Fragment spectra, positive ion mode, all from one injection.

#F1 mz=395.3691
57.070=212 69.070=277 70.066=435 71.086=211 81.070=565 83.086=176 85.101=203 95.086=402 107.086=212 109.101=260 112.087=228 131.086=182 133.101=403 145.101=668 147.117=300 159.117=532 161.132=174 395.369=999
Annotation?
Low-mass fragments fit 161.132 C12H17+, 159.117 C12H15+, 147.117 C11H15+, 145.101 C11H13+, 131.086 C10H11+, 112.087 C5H10N3+, 109.101 C8H13+, 107.086 C8H11+, 95.086 C7H11+, 85.101 C6H13+, 83.086 C6H11+, 81.070 C6H9+, 71.086 C5H11+, 70.066 C4H8N+, 69.070 C5H9+, 57.070 C4H9+. Commonly read as 70.066 (proline immonium), though other structures fit. tR 7.6 min.

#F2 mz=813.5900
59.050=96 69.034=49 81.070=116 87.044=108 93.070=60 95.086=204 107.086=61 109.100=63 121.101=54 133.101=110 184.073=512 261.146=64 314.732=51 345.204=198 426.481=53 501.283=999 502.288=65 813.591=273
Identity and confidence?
Low-mass fragments fit 107.086 C8H11+, 95.086 C7H11+, 93.070 C7H9+, 87.044 C4H7O2+, 81.070 C6H9+, 59.050 C3H7O+. tR 7.6 min.

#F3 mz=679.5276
59.061=40 81.070=107[C6H9+] 95.086=78[C7H11+] 107.086=90[C8H11+] 109.101=92[C8H13+] 119.086=91[C9H11+] 121.102=43 147.117=39 151.112=53[C10H15O+] 167.107=129[C10H15O2+] 183.102=104[C10H15O3+] 195.103=93[C11H15O3+] 277.179=80[C17H25O3+] 281.098=45 321.239=78[C18H34NaO3+] 369.242=50 397.272=999[C24H38NaO3+] 679.530=906[precursor]
What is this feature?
Tentative composition C42H72NaO5+. Another ion of the same compound would help confirm this. tR 7.6 min.

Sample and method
Source: Homo sapiens
MS platform: Q Exactive
Study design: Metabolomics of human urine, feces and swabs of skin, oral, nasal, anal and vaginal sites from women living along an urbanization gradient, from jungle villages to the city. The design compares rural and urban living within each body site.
Extract: ethanol-water (9:1)
Method: C18 positive ESI, Q Exactive
Clinical group: healthy
Material: feces
Project: Amerindians UrbanizationGradient
